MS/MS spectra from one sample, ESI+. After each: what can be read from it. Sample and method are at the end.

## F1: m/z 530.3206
  67.0547=3
  72.0811=13 C4H10N+
  83.0854=3
  86.0965=15 C5H12N+
  93.0701=2
  104.1070=100 C5H14NO+
  105.1105=3
  109.1013=2
  146.9816=16 C2H5NaO4P+
  184.0737=3
  325.2733=5
  471.2487=37 C22H41NaO7P+
  472.2545=5
  530.3205=10 precursor
-> Tentatively the lipid LPC 17:1 (C25H50NO7P, [M+Na]+). Confidence 0.66. RT = 6.1 min

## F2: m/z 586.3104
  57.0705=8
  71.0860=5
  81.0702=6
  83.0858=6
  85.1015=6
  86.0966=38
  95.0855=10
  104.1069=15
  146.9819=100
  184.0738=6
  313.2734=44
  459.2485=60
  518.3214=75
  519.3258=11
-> Small ions: 104.1069 C5H14NO+, 95.0855 C7H11+, 86.0966 C5H12N+, 85.1015 C6H13+, 83.0858 C6H11+, 81.0702 C6H9+, 71.0860 C5H11+, 57.0705 C4H9+. Often a marker: 104.1069 (choline); isomers are possible. RT = 6.1 min

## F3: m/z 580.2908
  86.0966=20 C5H12N+
  104.1070=100 C5H14NO+
  172.9510=4
  180.9576=5
  184.0733=6 C10H11NNaO+
  198.9680=22 C5H4NaO5S+
  216.9791=7 C5H6NaO6S+
  240.1002=4 C13H15NNaO2+
  254.9938=2
  313.1750=6
  449.1989=4 C22H34NaO6S+
  478.2618=6
  534.2865=5 C27H45NNaO6S+
  580.2893=5 precursor
-> Ion formula probably C28H47NNaO8S+. This ion alone may not settle the call. Confidence 0.51. RT = 6.1 min

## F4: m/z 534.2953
  67.0547=10 C5H7+
  81.0701=12 C6H9+
  83.0856=10 C6H11+
  86.0966=100 C5H12N+
  97.1012=12 C7H13+
  104.1070=49 C5H14NO+
  107.0857=10 C8H11+
  109.1016=11 C8H13+
  125.0963=11 C8H13O+
  162.9556=90 C2H5KO4P+
  184.0737=15
  189.1127=14 C9H17O4+
  227.1281=17 C12H19O4+
  475.2234=63 C21H41KO7P+
-> Ion C24H50KNO7P+, likely [M+K]+ of C24H50NO7P; structure open. Likely class: Glycerophospholipids. Confidence 0.94. RT = 6.1 min

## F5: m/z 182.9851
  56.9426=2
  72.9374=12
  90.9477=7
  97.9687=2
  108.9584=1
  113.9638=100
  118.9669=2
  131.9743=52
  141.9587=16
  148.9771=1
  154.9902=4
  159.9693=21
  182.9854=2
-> Likely inorganic or metal-containing ion. Confidence 0.80. RT = 6.1 min

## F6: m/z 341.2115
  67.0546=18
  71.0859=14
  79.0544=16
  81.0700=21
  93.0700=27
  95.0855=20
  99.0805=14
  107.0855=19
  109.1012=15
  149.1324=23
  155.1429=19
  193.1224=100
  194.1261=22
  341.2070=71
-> Candidate ion formulas, none certain: C22H29O3+ 0.87. If C22H29O3+: assigned ions: 193.1224 C12H17O2+, 155.1429 C10H19O+, 149.1324 C11H17+, 109.1012 C8H13+, 107.0855 C8H11+, 99.0805 C6H11O+, 95.0855 C7H11+, 93.0700 C7H9+, 81.0700 C6H9+, 79.0544 C6H7+, 71.0859 C5H11+, 67.0546 C5H7+. RT = 6.1 min

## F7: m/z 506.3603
  60.0812=4 C3H10N+
  81.0701=1
  86.0965=11 C5H12N+
  104.1070=100 C5H14NO+
  105.1103=2
  124.9999=5 C2H6O4P+
  184.0734=13 C5H15NO4P+
  335.2178=1
  506.3614=10 precursor
-> Probably LPC O-18:2, C26H52NO6P, as [M+H]+. Confidence 0.78. RT = 6.2 min

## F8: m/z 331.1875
  57.0704=4 C4H9+
  67.0546=4 C5H7+
  81.0702=6 C6H9+
  93.0699=3 C7H9+
  95.0856=6 C7H11+
  109.1012=4 C8H13+
  119.0857=3 C9H11+
  137.0964=8 C9H13O+
  139.0752=4 C8H11O2+
  141.1273=3 C9H17O+
  149.0597=4 C9H9O2+
  155.1065=11 C9H15O2+
  291.1930=3
  331.1878=100 precursor
-> Ion formula probably C18H28NaO4+. Confidence 0.77. RT = 6.2 min
